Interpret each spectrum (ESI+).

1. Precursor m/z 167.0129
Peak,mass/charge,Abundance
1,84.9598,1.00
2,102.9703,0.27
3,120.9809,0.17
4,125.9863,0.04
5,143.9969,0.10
Reads as inorganic or metal-containing ion. Estimated probability 0.80. Retention time: 8.3 min.

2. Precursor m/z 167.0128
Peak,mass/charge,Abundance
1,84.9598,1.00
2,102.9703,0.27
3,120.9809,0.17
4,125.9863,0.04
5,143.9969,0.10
Reads as inorganic or metal-containing ion. Estimated probability 0.80. Retention time: 8.4 min.

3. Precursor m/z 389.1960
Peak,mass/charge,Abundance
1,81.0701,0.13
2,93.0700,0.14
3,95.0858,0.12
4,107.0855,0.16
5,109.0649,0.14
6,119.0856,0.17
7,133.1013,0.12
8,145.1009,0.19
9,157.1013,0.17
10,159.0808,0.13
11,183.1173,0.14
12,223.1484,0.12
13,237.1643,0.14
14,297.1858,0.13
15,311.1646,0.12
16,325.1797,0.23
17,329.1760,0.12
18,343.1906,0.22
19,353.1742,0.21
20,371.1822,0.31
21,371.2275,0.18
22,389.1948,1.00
Fragments: 353.1742 C22H25O4+, 343.1906 C21H27O4+, 325.1797 C21H25O3+, 157.1013 C12H13+, 145.1009 C11H13+, 119.0856 C9H11+. Composition C22H29O6+; not identified further. Estimated probability 1.00. Retention time: 8.4 min.
Structure candidates for C22H28O6 [M+H]+, most likely first: Quassin, COC1=CC(C)C2CC3OC(=O)CC4C(C)=C(OC)C(=O)C(C2(C)C1=O)C34C: 0.45; COC1=CC(C)C2CC3OC(=O)C=C4C(C)C5OCOC5C(C43C)C2(C)C1=O: 0.06; other: 0.49

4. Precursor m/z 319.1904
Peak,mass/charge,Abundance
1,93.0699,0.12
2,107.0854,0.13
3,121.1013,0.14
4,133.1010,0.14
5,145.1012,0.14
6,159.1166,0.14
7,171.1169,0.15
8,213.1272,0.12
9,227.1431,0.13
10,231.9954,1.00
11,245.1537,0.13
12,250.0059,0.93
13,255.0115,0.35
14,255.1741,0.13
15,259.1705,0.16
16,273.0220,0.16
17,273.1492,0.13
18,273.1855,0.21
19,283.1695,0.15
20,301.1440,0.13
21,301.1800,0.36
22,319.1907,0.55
Fragments: 301.1800 C19H25O3+, 273.1855 C18H25O2+. Composition C19H27O4+; not identified further. Estimated probability 0.91. Retention time: 8.5 min.

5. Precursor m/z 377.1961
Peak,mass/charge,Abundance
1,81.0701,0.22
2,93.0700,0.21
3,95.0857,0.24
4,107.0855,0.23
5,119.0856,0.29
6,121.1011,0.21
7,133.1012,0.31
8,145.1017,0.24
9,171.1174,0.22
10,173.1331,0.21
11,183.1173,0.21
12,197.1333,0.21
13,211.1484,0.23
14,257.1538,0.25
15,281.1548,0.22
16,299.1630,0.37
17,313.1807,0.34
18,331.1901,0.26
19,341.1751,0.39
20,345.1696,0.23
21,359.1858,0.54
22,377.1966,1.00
Fragments: 359.1858 C21H27O5+, 341.1751 C21H25O4+, 331.1901 C20H27O4+, 313.1807 C20H25O3+, 133.1012 C10H13+, 119.0856 C9H11+. Likely formula C21H28O6 ([M+H]+, ion C21H29O6+). Estimated probability 0.86. Retention time: 8.5 min.

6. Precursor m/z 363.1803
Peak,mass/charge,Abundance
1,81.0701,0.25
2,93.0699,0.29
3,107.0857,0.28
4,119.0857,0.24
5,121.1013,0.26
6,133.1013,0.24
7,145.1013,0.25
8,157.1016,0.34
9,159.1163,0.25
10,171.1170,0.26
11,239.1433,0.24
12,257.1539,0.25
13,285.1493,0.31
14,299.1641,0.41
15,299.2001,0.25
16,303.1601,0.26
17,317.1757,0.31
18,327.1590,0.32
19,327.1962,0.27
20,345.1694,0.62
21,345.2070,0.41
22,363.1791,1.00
Peaks explained: 345.1694 C20H25O5+, 327.1590 C20H23O4+, 299.1641 C19H23O3+, 157.1016 C12H13+. Likely formula C20H26O6 ([M+H]+, ion C20H27O6+). Estimated probability 0.71. Retention time: 8.5 min.

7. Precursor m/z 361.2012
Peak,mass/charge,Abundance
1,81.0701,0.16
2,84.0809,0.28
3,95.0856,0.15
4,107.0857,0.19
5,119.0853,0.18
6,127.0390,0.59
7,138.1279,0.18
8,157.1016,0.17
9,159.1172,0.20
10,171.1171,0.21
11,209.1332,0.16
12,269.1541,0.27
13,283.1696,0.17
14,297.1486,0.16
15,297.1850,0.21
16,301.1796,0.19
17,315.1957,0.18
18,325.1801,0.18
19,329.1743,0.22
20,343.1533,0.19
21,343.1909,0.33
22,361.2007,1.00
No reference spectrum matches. Formula: undetermined. Neutral losses: H2O to 343.1909, CH4O to 329.1743, C2H4O2 to 301.1796, CH2O2 + H2O to 297.1850. Small ions: 171.1171 C13H15+, 159.1172 C12H15+, 127.0390 C6H7O3+, 107.0857 C8H11+, 84.0809 C5H10N+. Often a marker: 84.0809 (lysine or pipecolate immonium); isomers are possible. Retention time: 8.5 min.

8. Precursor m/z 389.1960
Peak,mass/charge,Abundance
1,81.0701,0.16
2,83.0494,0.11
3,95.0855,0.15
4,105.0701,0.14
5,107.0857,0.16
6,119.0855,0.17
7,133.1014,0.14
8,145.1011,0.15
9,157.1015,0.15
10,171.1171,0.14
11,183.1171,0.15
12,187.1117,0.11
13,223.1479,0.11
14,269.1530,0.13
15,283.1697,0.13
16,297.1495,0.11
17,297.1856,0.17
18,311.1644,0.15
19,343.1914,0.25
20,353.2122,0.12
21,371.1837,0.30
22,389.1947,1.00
Assigned ions: 343.1914 C21H27O4+, 297.1856 C20H25O2+, 119.0855 C9H11+, 107.0857 C8H11+. Composition C22H29O6+; not identified further. Estimated probability 1.00. Retention time: 8.5 min.

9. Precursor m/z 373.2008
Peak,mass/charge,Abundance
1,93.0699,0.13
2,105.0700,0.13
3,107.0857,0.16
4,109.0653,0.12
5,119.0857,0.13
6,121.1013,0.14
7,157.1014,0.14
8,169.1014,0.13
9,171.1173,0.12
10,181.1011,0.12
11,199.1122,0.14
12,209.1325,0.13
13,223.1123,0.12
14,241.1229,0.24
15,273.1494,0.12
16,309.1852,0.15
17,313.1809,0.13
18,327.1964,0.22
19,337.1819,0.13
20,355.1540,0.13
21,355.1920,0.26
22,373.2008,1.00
Peaks explained: 327.1964 C21H27O3+, 309.1852 C21H25O2+, 241.1229 C16H17O2+, 107.0857 C8H11+. Composition C22H29O5+; not identified further. Estimated probability 0.99. Retention time: 8.6 min.

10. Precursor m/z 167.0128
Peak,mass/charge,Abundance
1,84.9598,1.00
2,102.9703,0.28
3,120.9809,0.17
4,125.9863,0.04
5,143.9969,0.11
Reads as inorganic or metal-containing ion. Estimated probability 0.80. Retention time: 8.6 min.

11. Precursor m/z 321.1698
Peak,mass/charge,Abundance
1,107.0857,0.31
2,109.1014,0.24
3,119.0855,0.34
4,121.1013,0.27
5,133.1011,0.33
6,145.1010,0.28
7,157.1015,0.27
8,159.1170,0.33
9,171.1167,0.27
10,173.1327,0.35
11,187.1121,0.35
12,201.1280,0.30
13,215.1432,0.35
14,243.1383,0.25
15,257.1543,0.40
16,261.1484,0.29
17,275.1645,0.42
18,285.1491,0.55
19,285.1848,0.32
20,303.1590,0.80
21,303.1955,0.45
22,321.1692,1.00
Fragments: 303.1590 C18H23O4+, 285.1491 C18H21O3+, 275.1645 C17H23O3+. Likely formula C18H24O5 ([M+H]+, ion C18H25O5+). Estimated probability 0.89. Retention time: 8.6 min.

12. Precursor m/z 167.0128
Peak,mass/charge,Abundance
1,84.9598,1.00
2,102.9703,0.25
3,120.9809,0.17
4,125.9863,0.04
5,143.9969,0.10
Reads as inorganic or metal-containing ion. Estimated probability 0.80. Retention time: 8.7 min.

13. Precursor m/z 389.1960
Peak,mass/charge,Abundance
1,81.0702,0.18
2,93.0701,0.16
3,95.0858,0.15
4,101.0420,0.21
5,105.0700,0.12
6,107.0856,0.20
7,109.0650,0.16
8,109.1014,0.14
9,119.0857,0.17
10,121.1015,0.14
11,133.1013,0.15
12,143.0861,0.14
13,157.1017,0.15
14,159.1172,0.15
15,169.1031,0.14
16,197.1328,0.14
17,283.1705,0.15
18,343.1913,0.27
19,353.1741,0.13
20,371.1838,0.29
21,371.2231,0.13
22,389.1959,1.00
Fragment formulas: 343.1913 C21H27O4+, 119.0857 C9H11+, 107.0856 C8H11+, 81.0702 C6H9+. Composition C22H29O6+; not identified further. Estimated probability 1.00. Retention time: 8.7 min.
Structure candidates for C22H28O6 [M+H]+, most likely first: Quassin, COC1=CC(C)C2CC3OC(=O)CC4C(C)=C(OC)C(=O)C(C2(C)C1=O)C34C: 0.45; COC1=CC(C)C2CC3OC(=O)C=C4C(C)C5OCOC5C(C43C)C2(C)C1=O: 0.05; other: 0.50

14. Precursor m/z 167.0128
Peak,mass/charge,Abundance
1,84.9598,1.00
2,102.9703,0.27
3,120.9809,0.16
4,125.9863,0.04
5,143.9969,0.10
Reads as inorganic or metal-containing ion. Estimated probability 0.80. Retention time: 8.8 min.

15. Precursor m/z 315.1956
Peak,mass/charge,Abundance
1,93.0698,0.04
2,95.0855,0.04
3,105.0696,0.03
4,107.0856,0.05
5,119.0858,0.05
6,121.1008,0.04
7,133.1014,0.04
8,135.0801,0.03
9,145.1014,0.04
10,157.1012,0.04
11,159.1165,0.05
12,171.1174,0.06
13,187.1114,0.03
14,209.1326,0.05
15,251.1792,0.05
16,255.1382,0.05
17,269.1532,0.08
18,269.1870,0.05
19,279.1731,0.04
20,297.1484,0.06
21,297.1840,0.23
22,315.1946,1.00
Peaks explained: 269.1532 C18H21O2+, 255.1382 C17H19O2+, 171.1174 C13H15+, 119.0858 C9H11+. Composition C20H27O3+; not identified further. Estimated probability 1.00. Retention time: 8.8 min.

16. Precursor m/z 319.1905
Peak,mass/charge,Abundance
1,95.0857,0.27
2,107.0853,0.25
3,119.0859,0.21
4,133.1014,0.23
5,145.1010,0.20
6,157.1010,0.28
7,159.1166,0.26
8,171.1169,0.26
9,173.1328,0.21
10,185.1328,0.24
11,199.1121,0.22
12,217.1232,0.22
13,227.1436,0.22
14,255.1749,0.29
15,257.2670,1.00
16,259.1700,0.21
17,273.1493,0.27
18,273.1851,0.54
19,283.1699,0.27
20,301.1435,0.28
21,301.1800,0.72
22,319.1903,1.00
Fragment formulas: 301.1800 C19H25O3+, 273.1851 C18H25O2+. Composition C19H27O4+; not identified further. Estimated probability 1.00. Retention time: 8.9 min.

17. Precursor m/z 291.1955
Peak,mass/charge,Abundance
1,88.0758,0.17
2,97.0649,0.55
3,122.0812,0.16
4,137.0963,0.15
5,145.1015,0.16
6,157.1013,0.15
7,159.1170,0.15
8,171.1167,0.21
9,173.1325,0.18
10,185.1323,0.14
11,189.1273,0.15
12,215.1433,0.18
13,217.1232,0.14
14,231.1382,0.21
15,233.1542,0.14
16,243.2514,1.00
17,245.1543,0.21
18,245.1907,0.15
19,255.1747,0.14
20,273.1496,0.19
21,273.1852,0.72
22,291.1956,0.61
Fragments: 273.1852 C18H25O2+, 245.1543 C16H21O2+, 231.1382 C15H19O2+, 173.1325 C13H17+, 171.1167 C13H15+, 97.0649 C6H9O+. Composition C18H27O3+; not identified further. Estimated probability 1.00. Retention time: 8.9 min.

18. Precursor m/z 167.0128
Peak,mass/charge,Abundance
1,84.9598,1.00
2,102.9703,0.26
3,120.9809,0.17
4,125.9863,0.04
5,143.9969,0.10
Reads as inorganic or metal-containing ion. Estimated probability 0.80. Retention time: 8.9 min.

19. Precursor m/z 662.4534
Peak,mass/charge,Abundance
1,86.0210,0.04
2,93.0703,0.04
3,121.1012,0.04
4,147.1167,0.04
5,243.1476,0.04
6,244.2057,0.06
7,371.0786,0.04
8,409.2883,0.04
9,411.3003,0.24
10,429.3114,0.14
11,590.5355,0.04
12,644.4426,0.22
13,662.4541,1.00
Best ion formula, uncertain: C40H60N3O5+. A better scan would help confirm this. Estimated probability 0.80. Retention time: 8.9 min.

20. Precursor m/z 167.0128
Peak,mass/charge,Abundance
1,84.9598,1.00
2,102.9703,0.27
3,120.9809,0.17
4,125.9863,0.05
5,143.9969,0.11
Reads as inorganic or metal-containing ion. Estimated probability 0.80. Retention time: 9.0 min.

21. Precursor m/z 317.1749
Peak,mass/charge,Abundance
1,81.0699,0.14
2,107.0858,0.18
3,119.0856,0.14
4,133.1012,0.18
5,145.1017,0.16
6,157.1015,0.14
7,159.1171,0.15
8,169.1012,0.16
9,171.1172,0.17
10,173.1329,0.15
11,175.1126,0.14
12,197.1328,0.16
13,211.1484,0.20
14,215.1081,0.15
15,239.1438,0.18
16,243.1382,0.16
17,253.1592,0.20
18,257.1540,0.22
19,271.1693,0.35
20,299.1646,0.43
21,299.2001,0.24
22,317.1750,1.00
Main product ions: 299.1646 C19H23O3+, 271.1693 C18H23O2+, 257.1540 C17H21O2+, 211.1484 C16H19+. Likely formula C19H24O4 ([M+H]+, ion C19H25O4+). Estimated probability 0.74. Retention time: 9.1 min.

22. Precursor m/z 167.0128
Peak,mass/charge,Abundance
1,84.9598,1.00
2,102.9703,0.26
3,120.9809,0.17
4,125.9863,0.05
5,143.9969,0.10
Reads as inorganic or metal-containing ion. Estimated probability 0.80. Retention time: 9.1 min.

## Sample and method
Acquired on: Q Exactive
Preparation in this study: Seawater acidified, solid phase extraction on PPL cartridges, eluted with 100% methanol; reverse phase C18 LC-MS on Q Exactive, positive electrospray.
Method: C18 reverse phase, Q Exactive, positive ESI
Run type: pooled QC
Data set: Lab ETNP 2017 and 2018
Tags: DOM, marine metabolomes
